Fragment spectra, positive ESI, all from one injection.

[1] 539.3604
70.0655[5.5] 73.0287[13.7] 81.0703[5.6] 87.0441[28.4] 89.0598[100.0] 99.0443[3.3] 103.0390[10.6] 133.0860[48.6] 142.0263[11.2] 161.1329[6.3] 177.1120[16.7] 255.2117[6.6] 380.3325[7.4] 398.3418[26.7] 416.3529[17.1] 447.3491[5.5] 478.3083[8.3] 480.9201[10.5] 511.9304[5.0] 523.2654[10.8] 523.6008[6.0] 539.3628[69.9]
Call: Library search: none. No formula scored well. Precursor loses C2H8NO4P to 398.3418. By mass alone: 161.1329 C12H17+, 103.0390 C4H7O3+, 89.0598 C4H9O2+, 87.0441 C4H7O2+, 81.0703 C6H9+, 73.0287 C3H5O2+, 70.0655 C4H8N+. Commonly read as 89.0598 (polyethylene glycol unit), though other structures fit. Elutes at 3.7 min.

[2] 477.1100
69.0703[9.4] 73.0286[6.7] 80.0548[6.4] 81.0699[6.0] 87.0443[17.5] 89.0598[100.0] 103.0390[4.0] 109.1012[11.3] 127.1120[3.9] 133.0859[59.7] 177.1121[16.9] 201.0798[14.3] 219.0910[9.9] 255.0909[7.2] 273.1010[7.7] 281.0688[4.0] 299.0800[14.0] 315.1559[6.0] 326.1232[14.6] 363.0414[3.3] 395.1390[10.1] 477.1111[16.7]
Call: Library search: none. No formula scored well. By mass alone: 109.1012 C8H13+, 89.0598 C4H9O2+, 87.0443 C4H7O2+, 81.0699 C6H9+, 73.0286 C3H5O2+, 69.0703 C5H9+. Commonly read as 89.0598 (polyethylene glycol unit), though other structures fit. Elutes at 3.7 min.

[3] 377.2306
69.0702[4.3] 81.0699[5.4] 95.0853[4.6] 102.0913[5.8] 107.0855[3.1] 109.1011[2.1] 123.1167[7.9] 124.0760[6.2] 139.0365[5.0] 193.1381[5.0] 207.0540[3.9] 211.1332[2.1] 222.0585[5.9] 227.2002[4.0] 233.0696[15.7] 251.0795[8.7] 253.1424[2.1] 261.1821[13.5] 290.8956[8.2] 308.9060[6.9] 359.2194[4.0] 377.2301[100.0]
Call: Tentative composition C22H33O5+. A better scan would help confirm this. Elutes at 4.2 min.

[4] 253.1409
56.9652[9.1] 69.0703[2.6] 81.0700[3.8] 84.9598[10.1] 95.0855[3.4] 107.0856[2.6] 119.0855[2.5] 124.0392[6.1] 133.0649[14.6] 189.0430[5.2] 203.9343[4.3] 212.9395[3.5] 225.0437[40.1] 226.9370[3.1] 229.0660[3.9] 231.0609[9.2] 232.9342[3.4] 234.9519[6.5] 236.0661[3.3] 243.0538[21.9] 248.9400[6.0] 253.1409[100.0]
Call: Tentative composition C12H22NaO4+. Another ion of the same compound would help confirm this. Elutes at 4.1 min.

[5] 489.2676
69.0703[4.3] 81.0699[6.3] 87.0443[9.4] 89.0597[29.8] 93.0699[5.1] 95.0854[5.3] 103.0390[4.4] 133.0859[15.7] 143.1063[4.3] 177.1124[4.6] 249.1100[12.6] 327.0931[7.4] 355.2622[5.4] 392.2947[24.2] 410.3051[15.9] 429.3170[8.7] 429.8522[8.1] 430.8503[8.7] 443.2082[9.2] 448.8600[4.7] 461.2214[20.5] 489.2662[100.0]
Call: Tentative composition C22H42NaO10+. Another ion of the same compound would help confirm this. Elutes at 4.3 min.

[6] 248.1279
56.9652[11.7] 69.0701[6.2] [C5H9+] 81.0700[8.5] [C6H9+] 84.9599[10.7] 95.0856[8.6] [C7H11+] 120.0810[14.3] [C8H10N+] 121.0285[6.3] [C7H5O2+] 131.0492[8.2] [C9H7O+] 144.0811[17.4] [C10H10N+] 160.1122[66.2] [C11H14N+ loss of C3H4O3] 174.9851[8.1] 184.1117[9.1] [C13H14N+ loss of CH2O2 + H2O] 184.9692[99.6] 185.0488[5.8] 201.0431[10.3] 202.1226[80.7] [C13H16NO+ loss of CH2O2] 203.0594[10.7] 206.1175[48.8] [C12H16NO2+ loss of C2H2O] 207.9850[11.5] 224.9271[6.6] 231.1413[8.2] 248.1280[100.0] [C14H18NO3+ (precursor)]
Call: Ion C14H18NO3+, likely [M+H]+ of C14H17NO3; structure open. Elutes at 4.0 min.

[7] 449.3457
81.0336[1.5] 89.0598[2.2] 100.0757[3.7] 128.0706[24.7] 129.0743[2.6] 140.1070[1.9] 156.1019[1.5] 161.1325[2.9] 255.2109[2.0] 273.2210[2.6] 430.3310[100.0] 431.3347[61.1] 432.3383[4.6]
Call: Composition C27H46NO4+; not identified further. Likely class: Steroids and steroid derivatives. What was isolated is the M+1 isotope of that ion. Elutes at 4.2 min.

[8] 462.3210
55.0548[3.2] 56.0500[9.9] [C3H6N+] 67.0159[6.0] 73.0288[3.4] 73.0651[5.1] [C4H9O+] 74.0603[100.0] [C3H8NO+] 87.0441[3.9] 89.0598[40.1] 90.0630[2.4] 133.0860[26.4] 134.0894[2.2] 144.0769[5.9] 163.0760[2.1] 166.0900[6.3] 177.1122[9.7] 188.1032[7.7] 210.1162[7.3] 221.1390[2.4] 232.1299[4.7] 283.1753[3.4] 444.3116[1.8] 462.3219[7.3] [C27H44NO5+ (precursor)]
Call: Tentative composition C27H44NO5+. Elutes at 4.1 min.

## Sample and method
Source: Homo sapiens
MS platform: Q Exactive
Study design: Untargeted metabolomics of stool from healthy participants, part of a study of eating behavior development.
Clinical group: healthy
Material: stool
Method: C18 RP-UHPLC, Q Exactive, positive mode
Extract: ethanol-water (9:1)
Data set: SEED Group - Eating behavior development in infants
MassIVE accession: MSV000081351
